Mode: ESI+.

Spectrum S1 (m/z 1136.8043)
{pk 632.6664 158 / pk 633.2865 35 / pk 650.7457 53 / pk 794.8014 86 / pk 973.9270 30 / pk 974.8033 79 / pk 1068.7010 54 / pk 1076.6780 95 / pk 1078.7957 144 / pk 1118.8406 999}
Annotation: Best ion formula, uncertain: C60H114NO18+. This scan alone may not settle the call. Some main peaks are unassigned, so the spectrum may be mixed. Elutes at 23.9 min.

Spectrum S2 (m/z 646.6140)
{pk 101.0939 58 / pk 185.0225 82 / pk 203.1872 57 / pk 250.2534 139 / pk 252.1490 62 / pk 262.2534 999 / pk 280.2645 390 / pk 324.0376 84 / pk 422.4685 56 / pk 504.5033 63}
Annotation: Ion C42H80NO3+, likely [M+H]+ of C42H79NO3; structure open. This scan alone may not settle the call. Elutes at 23.8 min.
Peak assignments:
- 250.2534: C17H32N+
- 262.2534: C18H32N+
- 280.2645: C18H34NO+

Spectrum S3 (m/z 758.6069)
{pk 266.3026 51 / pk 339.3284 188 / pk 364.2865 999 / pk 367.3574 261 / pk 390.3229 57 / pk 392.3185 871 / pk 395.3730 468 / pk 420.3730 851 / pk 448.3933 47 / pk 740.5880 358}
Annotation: Best ion formula, uncertain: C43H85NO7P+. Elutes at 24.2 min.
Peak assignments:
- 364.2865: C22H38NO3+
- 367.3574: C24H47O2+
- 448.3933: C25H55NO3P+

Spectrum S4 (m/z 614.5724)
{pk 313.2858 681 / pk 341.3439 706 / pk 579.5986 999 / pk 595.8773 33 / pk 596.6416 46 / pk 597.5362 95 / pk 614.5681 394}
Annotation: Best ion formula, uncertain: C37H76NO5+. This scan alone may not settle the call. Some main peaks are unassigned, so the spectrum may be mixed. Elutes at 24.4 min.

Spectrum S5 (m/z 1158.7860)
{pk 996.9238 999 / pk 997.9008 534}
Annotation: Best ion formula, uncertain: C60H113NNaO18+. This ion alone may not settle the call. Elutes at 23.9 min.

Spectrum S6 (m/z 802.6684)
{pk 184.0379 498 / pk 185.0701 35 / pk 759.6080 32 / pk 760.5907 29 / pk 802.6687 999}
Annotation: Likely the lipid PC O-38:1 (C46H92NO7P, [M+H]+). This scan alone may not settle the call. Elutes at 24.1 min.
Peak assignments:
- 184.0379: C4H11NO5P+
- 802.6687: C46H93NO7P+ (precursor)

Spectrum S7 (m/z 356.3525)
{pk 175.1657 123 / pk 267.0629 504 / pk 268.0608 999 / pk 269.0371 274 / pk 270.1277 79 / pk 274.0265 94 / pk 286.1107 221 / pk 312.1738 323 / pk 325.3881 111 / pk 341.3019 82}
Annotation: The ion is C22H46NO2+. Some main peaks are unassigned, so the spectrum may be mixed. Elutes at 23.8 min.

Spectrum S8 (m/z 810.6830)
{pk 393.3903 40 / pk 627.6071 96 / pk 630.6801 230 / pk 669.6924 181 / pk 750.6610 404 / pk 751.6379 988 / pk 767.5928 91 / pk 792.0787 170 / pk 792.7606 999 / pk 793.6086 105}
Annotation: Best ion formula, uncertain: C48H92NO8+. This scan alone may not settle the call. Elutes at 23.8 min.

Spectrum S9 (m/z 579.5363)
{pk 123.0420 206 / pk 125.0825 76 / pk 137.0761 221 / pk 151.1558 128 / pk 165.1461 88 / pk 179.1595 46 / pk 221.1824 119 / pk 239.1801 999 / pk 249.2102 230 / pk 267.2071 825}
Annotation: The ion is C37H71O4+. This scan alone may not settle the call. Elutes at 24.4 min.

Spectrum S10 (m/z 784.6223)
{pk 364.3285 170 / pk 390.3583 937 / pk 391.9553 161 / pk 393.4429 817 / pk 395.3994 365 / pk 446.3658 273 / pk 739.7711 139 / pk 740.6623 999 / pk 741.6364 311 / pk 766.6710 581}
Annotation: Best ion formula, uncertain: C45H87NO7P+. This scan alone may not settle the call. Some main peaks are unassigned, so the spectrum may be mixed. Elutes at 24.2 min.

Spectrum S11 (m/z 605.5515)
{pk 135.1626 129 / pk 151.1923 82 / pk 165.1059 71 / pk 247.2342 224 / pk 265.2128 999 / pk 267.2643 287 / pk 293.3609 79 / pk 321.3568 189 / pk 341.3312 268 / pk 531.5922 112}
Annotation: The ion is C39H73O4+. This scan alone may not settle the call. Some main peaks are unassigned, so the spectrum may be mixed. Elutes at 24.4 min.

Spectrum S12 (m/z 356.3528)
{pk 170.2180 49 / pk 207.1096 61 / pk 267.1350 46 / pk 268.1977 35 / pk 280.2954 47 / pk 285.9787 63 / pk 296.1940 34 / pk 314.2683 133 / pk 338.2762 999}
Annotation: The ion is C22H46NO2+. Some main peaks are unassigned, so the spectrum may be mixed. Elutes at 24.5 min.

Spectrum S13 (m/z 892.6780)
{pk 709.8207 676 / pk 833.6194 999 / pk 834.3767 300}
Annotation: The ion is C50H96NNaO8P+. This scan alone may not settle the call. Elutes at 24.3 min.

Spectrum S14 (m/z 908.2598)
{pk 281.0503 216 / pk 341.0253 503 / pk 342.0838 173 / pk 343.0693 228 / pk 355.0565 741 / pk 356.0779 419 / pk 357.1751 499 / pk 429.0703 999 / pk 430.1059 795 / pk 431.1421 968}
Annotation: Reads as siloxane background ion. This scan alone may not settle the call. Elutes at 24.3 min.

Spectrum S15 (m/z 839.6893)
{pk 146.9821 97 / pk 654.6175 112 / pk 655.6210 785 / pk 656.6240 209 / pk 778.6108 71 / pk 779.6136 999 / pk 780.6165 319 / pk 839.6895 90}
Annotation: Best ion formula, uncertain: C47H95N2NaO6P+. The selected precursor is its M+2 isotope peak. Elutes at 24.5 min.

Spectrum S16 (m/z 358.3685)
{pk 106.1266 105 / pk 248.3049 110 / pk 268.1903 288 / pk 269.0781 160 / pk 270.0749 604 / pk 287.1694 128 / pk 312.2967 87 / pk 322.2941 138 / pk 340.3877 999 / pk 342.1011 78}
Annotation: Best ion formula, uncertain: C22H48NO2+. Some main peaks are unassigned, so the spectrum may be mixed. Elutes at 23.8 min.

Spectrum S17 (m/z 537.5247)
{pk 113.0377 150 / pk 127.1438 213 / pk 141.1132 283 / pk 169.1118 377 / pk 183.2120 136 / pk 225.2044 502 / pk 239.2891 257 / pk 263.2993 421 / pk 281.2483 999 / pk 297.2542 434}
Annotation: Best ion formula, uncertain: C35H69O3+. Some main peaks are unassigned, so the spectrum may be mixed. Elutes at 24.4 min.

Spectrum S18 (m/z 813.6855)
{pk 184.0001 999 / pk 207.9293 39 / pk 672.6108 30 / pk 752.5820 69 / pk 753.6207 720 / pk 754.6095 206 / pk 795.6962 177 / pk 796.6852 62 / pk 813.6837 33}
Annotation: Likely the lipid SM 42:2;O2 (C47H93N2O6P, [M+H]+). This scan alone may not settle the call. Elutes at 23.8 min.
Peak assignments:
- 184.0001: C3H7NO6P+
- 754.6095: C44H85NO6P+ loss of C3H9N
- 813.6837: C47H94N2O6P+ (precursor)

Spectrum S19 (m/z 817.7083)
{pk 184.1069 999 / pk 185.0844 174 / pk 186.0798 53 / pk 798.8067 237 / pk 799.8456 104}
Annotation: Best ion formula, uncertain: C47H96N2O6P+. The selected precursor is its M+2 isotope peak. Elutes at 24.4 min.

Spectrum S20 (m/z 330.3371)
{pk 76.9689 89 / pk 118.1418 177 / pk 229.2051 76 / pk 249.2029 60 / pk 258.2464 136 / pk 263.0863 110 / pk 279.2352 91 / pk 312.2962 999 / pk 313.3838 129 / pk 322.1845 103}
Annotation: Best ion formula, uncertain: C20H44NO2+. Some main peaks are unassigned, so the spectrum may be mixed. Elutes at 23.9 min.

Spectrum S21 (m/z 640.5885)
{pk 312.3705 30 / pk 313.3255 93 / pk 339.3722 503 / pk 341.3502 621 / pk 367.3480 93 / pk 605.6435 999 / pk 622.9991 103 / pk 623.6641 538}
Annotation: Best ion formula, uncertain: C39H78NO5+. Some main peaks are unassigned, so the spectrum may be mixed. Elutes at 24.4 min.

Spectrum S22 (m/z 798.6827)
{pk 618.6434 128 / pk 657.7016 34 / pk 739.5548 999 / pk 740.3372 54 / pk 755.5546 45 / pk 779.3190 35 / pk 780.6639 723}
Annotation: Best ion formula, uncertain: C47H92NO8+. Elutes at 24.2 min.

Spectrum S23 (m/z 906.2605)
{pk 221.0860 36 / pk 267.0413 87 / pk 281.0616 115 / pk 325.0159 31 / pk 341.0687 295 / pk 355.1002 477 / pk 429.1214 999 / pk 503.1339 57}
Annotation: Reads as siloxane background ion. This scan alone may not settle the call. Elutes at 24.3 min.

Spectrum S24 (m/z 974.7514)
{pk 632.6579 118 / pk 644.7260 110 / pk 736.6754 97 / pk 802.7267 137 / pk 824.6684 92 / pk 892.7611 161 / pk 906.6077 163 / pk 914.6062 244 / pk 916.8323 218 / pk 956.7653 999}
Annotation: Best ion formula, uncertain: C54H104NO13+. This scan alone may not settle the call. Elutes at 24.2 min.

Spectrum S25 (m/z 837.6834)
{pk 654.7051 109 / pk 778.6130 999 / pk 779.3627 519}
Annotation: Best ion formula, uncertain: C47H95N2NaO6P+. Elutes at 24.4 min.

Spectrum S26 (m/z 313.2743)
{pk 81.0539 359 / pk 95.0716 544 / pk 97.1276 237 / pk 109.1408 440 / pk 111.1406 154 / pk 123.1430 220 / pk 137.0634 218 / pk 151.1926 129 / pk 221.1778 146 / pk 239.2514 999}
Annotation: The ion is C19H37O3+. This scan alone may not settle the call. Some main peaks are unassigned, so the spectrum may be mixed. Elutes at 24.4 min.

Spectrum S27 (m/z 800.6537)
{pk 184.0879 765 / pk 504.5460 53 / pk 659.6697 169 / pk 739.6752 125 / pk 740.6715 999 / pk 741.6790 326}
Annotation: A weak lead: PC 38:0, C46H92NO8P, [M+H-H2O]+. Elutes at 24.0 min.
Peak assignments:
- 659.6697: C45H87O2+

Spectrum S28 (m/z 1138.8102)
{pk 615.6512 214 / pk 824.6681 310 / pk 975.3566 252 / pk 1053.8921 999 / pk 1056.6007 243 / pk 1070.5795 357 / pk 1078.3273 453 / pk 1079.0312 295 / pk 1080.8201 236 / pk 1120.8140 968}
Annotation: Best ion formula, uncertain: C60H114NO18+. The selected precursor is its M+2 isotope peak. Elutes at 23.9 min.

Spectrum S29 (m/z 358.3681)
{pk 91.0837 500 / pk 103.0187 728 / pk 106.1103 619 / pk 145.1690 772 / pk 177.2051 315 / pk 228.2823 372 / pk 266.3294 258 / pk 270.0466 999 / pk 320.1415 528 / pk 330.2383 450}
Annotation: Best ion formula, uncertain: C22H48NO2+. Elutes at 24.3 min.

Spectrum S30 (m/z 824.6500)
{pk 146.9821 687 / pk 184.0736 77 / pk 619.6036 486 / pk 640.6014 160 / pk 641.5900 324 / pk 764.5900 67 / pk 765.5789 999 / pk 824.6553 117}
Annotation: Best ion formula, uncertain: C46H92NNaO7P+. Likely class: Glycerophospholipids. Elutes at 24.1 min.
Peak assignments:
- 146.9821: C2H5NaO4P+
- 619.6036: C41H79O3+
- 641.5900: C43H77O3+
- 765.5789: C43H83NaO7P+ loss of C3H9N
- 824.6553: C46H92NNaO7P+ (precursor)

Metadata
Organism or sample type: Homo sapiens
MS platform: LTQ Orbitrap Velos
Study design: Lipidomics of human HEK293T cells to see how SARS-CoV-2 changes host lipids. Cells were either infected with SARS-CoV-2 or mock-infected, or transfected with individual viral proteins or an empty vector control.
Run details: time: 48 h; material: cells; strain: HEK293T; treatment: empty vector control (PLVX)
Dataset: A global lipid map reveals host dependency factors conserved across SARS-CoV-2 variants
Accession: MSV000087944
